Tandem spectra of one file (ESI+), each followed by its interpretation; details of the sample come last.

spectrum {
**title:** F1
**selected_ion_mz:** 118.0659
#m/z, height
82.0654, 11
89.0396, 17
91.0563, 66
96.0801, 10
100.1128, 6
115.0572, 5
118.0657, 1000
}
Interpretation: The ion is C8H8N+. May be an in-source fragment. Observed at 4.2 min.

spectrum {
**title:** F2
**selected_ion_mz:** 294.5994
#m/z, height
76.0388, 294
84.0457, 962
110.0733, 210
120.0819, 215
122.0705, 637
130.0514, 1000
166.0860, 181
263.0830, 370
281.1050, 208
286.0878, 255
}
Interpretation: Low-mass fragments fit 84.0457 C4H6NO+. Commonly read as 84.0457 (glutamate or glutamine fragment), though other structures fit. Observed at 4.1 min.

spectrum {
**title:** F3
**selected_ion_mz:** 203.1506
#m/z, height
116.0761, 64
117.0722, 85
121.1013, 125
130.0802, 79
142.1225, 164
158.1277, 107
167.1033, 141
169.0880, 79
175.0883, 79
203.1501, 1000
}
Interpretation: The ion is C8H19N4O2+. A better scan would help confirm this. Observed at 3.9 min.

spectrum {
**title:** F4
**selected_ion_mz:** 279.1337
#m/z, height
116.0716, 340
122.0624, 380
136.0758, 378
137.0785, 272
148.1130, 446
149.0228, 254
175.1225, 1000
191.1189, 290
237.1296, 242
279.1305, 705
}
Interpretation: Low-mass fragments fit 148.1130 C10H14N+, 116.0716 C5H10NO2+. Observed at 3.8 min.

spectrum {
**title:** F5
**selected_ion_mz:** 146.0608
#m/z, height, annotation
91.0555, 23, 
99.0474, 21, 
100.1130, 150, 
117.0587, 29, 
118.0659, 578, C8H8N+
119.0640, 17, 
121.9666, 77, 
123.9641, 25, 
146.0611, 1000, precursor
}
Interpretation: Best ion formula, uncertain: C9H8NO+. A better scan would help confirm this. Observed at 4.2 min.

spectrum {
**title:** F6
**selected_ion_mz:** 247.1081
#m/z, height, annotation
130.0662, 289, C9H8N+
144.0811, 193, C10H10N+
146.0612, 251, C9H8NO+
159.0929, 559, C10H11N2+
188.0713, 1000, C11H10NO2+
189.0765, 139, 
201.1044, 562, 
202.1081, 145, 
205.0995, 335, 
247.1060, 128, 
}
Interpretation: Tentatively N-Acetyltryptophan, CC(=O)NC(Cc1c[nH]c2ccccc12)C(=O)O (C13H14N2O3, [M+H]+). Observed at 4.2 min.
Candidates for C13H14N2O3 [M+H]+, with the chance of each: N-Acetyltryptophan, CC(=O)NC(Cc1c[nH]c2ccccc12)C(=O)O (69%) | other (31%)

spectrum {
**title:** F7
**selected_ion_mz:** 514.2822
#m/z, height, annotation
126.0220, 553, C2H8NO3S+
208.0630, 149, 
335.2346, 203, 
345.1812, 251, C16H27NO7+•
353.2440, 173, 
460.2515, 619, 
478.2628, 1000, C26H40NO5S+
479.2701, 252, C26H41NO5S+•
496.2691, 513, 
514.2841, 232, precursor
}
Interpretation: Likely formula C26H43NO7S ([M+H]+, ion C26H44NO7S+). Observed at 4.2 min.
Candidates for C26H43NO7S [M+H]+, with the chance of each: 7-oxo-taurodeoxycholate, CC(CCC(=O)NCCS(=O)(=O)O)C1CCC2C3C(=O)CC4CC(O)CCC4(C)C3CC(O)C12C (39%) | CC(CCC(=O)NCCS(=O)(=O)O)C1CCC2C3C(O)CC4CC(O)CCC4(C)C3CC(=O)C12C (6%) | CC(CCC(=O)NCCS(=O)(=O)O)C1CCC2C3C(O)CC4CC(=O)CCC4(C)C3CC(O)C12C (4%) | other (51%)

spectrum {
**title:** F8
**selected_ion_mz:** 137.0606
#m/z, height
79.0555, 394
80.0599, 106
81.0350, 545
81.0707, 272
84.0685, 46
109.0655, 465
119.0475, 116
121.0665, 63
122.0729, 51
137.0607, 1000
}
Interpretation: Losses from the precursor: CO to 109.0655. Low-mass fragments fit 109.0655 C7H9O+, 81.0707 C6H9+, 79.0555 C6H7+. Observed at 3.9 min.

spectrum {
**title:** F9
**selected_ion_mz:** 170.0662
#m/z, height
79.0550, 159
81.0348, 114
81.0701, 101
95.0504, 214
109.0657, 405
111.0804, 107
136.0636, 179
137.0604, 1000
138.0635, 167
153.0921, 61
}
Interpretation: Low-mass fragments fit 109.0657 C7H9O+, 95.0504 C6H7O+, 79.0550 C6H7+. Observed at 3.9 min.

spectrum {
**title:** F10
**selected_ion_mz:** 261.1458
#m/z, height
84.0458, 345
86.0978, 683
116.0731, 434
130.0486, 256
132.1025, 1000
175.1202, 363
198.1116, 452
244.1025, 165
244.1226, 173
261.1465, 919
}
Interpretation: Tentatively gamma-Glutamylleucine, CC(C)CC(NC(=O)CCC(N)C(=O)O)C(=O)O or a related isomer (C11H20N2O5, [M+H]+). Observed at 3.9 min.

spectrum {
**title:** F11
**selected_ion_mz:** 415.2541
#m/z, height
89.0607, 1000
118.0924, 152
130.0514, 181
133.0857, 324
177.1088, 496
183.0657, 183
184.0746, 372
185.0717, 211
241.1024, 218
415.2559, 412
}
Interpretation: Low-mass fragments fit 130.0514 C5H8NO3+, 89.0607 C4H9O2+. Commonly read as 89.0607 (polyethylene glycol unit), though other structures fit. Observed at 3.9 min.

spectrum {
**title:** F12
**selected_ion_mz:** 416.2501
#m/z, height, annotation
135.0783, 242, 
143.1173, 489, 
147.0815, 318, C10H11O+
202.0498, 233, C9H6N4O2+•
217.0848, 309, C11H11N3O2+•
225.1563, 269, C7H21N4O4+
234.0685, 265, 
270.1838, 614, 
341.2198, 534, C16H29N4O4+
416.2503, 1000, precursor
}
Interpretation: Best ion formula, uncertain: C18H34N5O6+. This ion alone may not settle the call. Observed at 4.3 min.

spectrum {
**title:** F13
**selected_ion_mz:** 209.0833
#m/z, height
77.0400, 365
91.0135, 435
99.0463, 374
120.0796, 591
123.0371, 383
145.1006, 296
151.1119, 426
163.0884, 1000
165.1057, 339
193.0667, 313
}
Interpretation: Unassigned. Observed at 3.7 min.

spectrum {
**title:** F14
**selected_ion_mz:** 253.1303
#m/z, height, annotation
83.0622, 141, 
110.0726, 1000, C5H8N3+
112.0763, 168, 
116.0712, 425, C5H10NO2+
138.0694, 159, 
166.0622, 131, C7H8N3O2+
181.0892, 202, 
195.0617, 138, 
235.1211, 957, C11H15N4O2+
253.1322, 661, precursor
}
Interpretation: Tentatively Histidylproline, NC(Cc1c[nH]cn1)C(=O)N1CCCC1C(=O)O or a related isomer (C11H16N4O3, [M+H]+). Observed at 4.2 min.
Candidates for C11H16N4O3 [M+H]+, with the chance of each: Histidylproline, NC(Cc1c[nH]cn1)C(=O)N1CCCC1C(=O)O (51%) | other (49%)

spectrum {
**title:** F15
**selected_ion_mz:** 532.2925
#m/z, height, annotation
126.0228, 584, C2H8NO3S+
145.1000, 238, 
201.1252, 421, 
208.0633, 271, 
335.2405, 281, C21H35OS+
357.2158, 232, C18H31NO6+•
456.2449, 306, C23H38NO6S+
460.2523, 500, C26H38NO4S+
478.2626, 1000, 
496.2714, 685, 
}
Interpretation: The ion is C26H46NO8S+. A better scan would help confirm this. Observed at 4.2 min.
Candidates for C26H45NO8S [M+H]+, with the chance of each: CC(CCC(=O)NCCS(=O)(=O)O)C1CCC2(O)C3C(O)CC4CC(O)CC(O)C4(C)C3CCC12C (20%) | CCC12CCC(O)CC1C(O)C(O)C1C3CCC(C(C)CCC(=O)NCCS(=O)(=O)O)C3C(O)CC12 (16%) | CC(CCC(=O)NCCS(=O)(=O)O)C1CCC2C3C(O)CC4C(O)C(O)CCC4(C)C3CC(O)C12C (11%) | other (53%)

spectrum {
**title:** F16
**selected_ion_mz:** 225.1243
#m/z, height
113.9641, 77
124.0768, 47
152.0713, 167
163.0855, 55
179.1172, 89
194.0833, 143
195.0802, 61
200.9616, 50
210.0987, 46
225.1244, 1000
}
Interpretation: Losses from the precursor: CH5N to 194.0833. Low-mass fragments fit 124.0768 C7H10NO+. Observed at 4.1 min.

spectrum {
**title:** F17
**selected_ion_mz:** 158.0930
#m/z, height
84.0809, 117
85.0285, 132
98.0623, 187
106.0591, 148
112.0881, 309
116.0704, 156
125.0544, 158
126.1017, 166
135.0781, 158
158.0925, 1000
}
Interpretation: Losses from the precursor: CH2O2 to 112.0881. Low-mass fragments fit 116.0704 C5H10NO2+, 85.0285 C4H5O2+, 84.0809 C5H10N+. Commonly read as 84.0809 (lysine or pipecolate immonium), though other structures fit. Observed at 3.8 min.

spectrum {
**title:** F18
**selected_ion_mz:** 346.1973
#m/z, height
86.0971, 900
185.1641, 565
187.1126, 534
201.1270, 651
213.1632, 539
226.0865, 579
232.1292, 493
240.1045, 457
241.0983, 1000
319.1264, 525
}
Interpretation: Best ion formula, uncertain: C15H28N3O6+. A better scan would help confirm this. Observed at 3.7 min.

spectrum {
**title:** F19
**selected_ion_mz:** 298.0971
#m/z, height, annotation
81.0371, 39, 
83.0869, 38, 
116.0723, 83, 
133.0650, 45, 
136.0627, 1000, C5H6N5+
137.0637, 74, 
163.0434, 52, C6H11O3S+
167.0757, 43, 
186.0785, 37, 
226.0496, 38, 
}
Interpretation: Likely formula C11H15N5O3S ([M+H]+, ion C11H16N5O3S+). Class: 5'-deoxyribonucleosides. Observed at 4.0 min.
Candidates for C11H15N5O3S [M+H]+, with the chance of each: 5'-methylthioadenosine, CSCC1OC(n2cnc3c(N)ncnc32)C(O)C1O (26%) | CSC1C(O)C(CO)OC1n1cnc2c(N)ncnc21 (17%) | CC1(n2cnc3c(N)ncnc32)OC(CO)C(O)C1S (4%) | other (53%)

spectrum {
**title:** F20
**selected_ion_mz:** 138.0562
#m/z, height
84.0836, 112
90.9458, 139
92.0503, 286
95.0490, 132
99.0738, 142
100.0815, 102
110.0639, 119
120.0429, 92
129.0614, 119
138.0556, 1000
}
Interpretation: Losses from the precursor: CH2O2 to 92.0503. Low-mass fragments fit 92.0503 C6H6N+. Observed at 4.1 min.

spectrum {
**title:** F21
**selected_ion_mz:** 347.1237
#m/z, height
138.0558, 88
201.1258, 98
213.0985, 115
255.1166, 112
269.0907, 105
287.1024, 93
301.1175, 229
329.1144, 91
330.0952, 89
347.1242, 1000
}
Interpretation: Best ion formula, uncertain: C17H19N2O6+. Observed at 3.7 min.

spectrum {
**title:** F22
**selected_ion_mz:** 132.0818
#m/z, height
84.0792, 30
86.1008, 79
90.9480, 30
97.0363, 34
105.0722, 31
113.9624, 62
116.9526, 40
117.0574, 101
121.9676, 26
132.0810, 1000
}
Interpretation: Losses from the precursor: HCN to 105.0722, CH4S to 84.0792. Observed at 4.2 min.

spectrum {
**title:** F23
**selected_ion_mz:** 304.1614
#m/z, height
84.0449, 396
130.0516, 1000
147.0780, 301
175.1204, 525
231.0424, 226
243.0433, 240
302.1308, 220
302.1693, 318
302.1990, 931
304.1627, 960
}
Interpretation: Losses from the precursor: C5H7NO3 to 175.1204. Low-mass fragments fit 84.0449 C4H6NO+. Commonly read as 84.0449 (glutamate or glutamine fragment), though other structures fit. Observed at 3.7 min.

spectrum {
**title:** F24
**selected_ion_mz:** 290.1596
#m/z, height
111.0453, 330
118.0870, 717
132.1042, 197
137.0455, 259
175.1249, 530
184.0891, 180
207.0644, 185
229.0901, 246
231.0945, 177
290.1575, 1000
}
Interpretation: Low-mass fragments fit 118.0870 C5H12NO2+, 111.0453 C6H7O2+. Observed at 3.8 min.

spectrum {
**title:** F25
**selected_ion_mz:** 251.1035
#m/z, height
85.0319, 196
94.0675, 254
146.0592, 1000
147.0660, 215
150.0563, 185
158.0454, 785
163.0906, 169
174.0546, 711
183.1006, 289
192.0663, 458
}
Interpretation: Unassigned. Observed at 3.8 min.

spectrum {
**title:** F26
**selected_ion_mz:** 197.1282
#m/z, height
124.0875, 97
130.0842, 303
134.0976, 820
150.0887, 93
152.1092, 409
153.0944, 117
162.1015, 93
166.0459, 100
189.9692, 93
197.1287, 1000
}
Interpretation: Best ion formula, uncertain: C10H17N2O2+. Observed at 4.3 min.

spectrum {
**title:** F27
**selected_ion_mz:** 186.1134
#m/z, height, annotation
80.0495, 36, C5H6N+
84.0466, 103, 
84.0812, 60, C5H10N+
85.0875, 45, 
111.0817, 38, C7H11O+
122.0963, 149, C8H12N+
123.0813, 48, C8H11O+
140.1070, 509, C8H14NO+
163.1147, 72, 
186.1126, 1000, precursor
}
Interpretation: Likely formula C9H15NO3 ([M+H]+, ion C9H16NO3+). Class: Carboxylic acids and derivatives. Observed at 4.0 min.

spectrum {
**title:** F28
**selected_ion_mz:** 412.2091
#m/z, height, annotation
86.0970, 73, C5H12N+
104.1086, 283, 
120.0808, 43, C8H10N+
125.0014, 45, C2H6O4P+
137.0562, 32, 
184.0739, 637, C5H15NO4P+
201.1281, 49, C14H17O+
394.1955, 41, 
410.1831, 33, 
412.2090, 1000, precursor
}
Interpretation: Best ion formula, uncertain: C17H35NO8P+. Observed at 4.0 min.

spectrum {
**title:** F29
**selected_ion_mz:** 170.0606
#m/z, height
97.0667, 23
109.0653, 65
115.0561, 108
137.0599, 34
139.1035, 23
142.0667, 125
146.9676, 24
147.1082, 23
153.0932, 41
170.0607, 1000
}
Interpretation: Best ion formula, uncertain: C11H8NO+. Observed at 4.2 min.

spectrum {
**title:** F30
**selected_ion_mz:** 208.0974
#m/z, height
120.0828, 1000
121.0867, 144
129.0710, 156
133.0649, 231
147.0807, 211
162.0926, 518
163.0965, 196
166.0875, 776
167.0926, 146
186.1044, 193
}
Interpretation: Likely formula C11H13NO3 ([M+H]+, ion C11H14NO3+). Observed at 4.0 min.

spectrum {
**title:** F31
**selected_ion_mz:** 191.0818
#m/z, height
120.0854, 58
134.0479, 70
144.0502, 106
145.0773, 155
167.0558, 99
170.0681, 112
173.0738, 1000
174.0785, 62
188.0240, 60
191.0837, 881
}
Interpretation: Best ion formula, uncertain: C10H11N2O2+. Observed at 4.0 min.

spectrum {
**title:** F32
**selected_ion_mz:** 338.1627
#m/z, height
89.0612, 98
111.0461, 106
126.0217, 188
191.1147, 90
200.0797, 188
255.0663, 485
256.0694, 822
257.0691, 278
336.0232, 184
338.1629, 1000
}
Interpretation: No confident match or formula. Observed at 4.3 min.

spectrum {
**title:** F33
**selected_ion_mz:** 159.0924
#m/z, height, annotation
101.0604, 23, 
115.0518, 45, 
117.0577, 41, C8H7N+•
118.0639, 17, 
129.0563, 32, 
130.0656, 32, C9H8N+
132.0811, 241, C9H10N+
133.0849, 18, 
142.0670, 110, 
159.0925, 1000, precursor
}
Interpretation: Likely formula C10H10N2 ([M+H]+, ion C10H11N2+). A better scan would help confirm this. Observed at 4.2 min.
Candidates for C10H10N2 [M+H]+, with the chance of each: 1,2,3,4-tetrahydropyrrolo[2,3-b]indole, c1ccc2c3c([nH]c2c1)NCC3 (32%) | 3-(aziridin-2-yl)-1H-indole, c1ccc2c(C3CN3)c[nH]c2c1 (8%) | 2-(1H-indol-3-yl)ethanimine, N=CCc1c[nH]c2ccccc12 (5%) | other (55%)

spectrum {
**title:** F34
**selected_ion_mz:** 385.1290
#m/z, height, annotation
115.0406, 139, C5H7O3+
130.0604, 90, 
134.0273, 653, C4H8NO2S+
136.0626, 1000, C5H6N5+ protonated adenine
137.0450, 107, C4H9O5+
137.0674, 153, 
181.0858, 151, C8H11N3O2+•
185.0992, 111, 
250.0755, 422, C9H16NO5S+
385.1295, 357, precursor
}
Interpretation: Likely S-adenosylhomocysteine, Nc1ncnc2c1ncn2C1OC(CSCCC(N)C(=O)O)C(O)C1O (C14H20N6O5S, [M+H]+). Observed at 3.9 min.
Candidates for C14H20N6O5S [M+H]+, with the chance of each: S-adenosylhomocysteine, Nc1ncnc2c1ncn2C1OC(CSCCC(N)C(=O)O)C(O)C1O (80%) | Nc1ncnc2c1ncn2C1OC(C(O)SCCC(N)C(=O)O)CC1O (4%) | other (16%)

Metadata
Species: Mus musculus
Acquired on: maXis 4G
Preparation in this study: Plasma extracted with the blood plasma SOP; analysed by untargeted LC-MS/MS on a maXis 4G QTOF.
Group: germ-free mouse
Data set: Nobel twin study blood plasma
Tags: blood, serum, twins, NAFLD, Cirrhosis
